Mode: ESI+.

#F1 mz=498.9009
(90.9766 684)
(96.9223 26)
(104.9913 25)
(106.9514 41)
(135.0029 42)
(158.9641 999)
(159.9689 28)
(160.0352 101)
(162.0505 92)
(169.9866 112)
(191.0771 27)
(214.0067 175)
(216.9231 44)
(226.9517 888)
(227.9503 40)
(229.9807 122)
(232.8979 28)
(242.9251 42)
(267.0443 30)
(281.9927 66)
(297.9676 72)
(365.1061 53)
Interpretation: Reads as salt cluster ion (C7H3O10F6Na6+). Retention time: 19 s.

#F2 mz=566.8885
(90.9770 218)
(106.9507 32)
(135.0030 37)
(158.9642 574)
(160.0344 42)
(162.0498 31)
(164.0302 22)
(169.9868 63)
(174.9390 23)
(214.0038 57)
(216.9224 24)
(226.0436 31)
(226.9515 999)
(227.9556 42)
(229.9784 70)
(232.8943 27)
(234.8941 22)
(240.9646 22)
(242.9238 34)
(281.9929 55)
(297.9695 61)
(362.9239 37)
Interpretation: Likely inorganic or metal-containing ion. Retention time: 20 s.

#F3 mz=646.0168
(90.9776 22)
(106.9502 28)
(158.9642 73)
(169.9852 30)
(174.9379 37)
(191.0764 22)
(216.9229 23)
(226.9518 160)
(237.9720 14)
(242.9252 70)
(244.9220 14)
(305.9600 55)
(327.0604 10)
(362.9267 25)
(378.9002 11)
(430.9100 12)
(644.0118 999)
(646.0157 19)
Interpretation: Likely inorganic or metal-containing ion. Retention time: 14 s.

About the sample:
Organism: Rattus norvegicus
Mass spectrometer: impact
Method: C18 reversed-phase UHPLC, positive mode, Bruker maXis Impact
Material: cecal content
Repository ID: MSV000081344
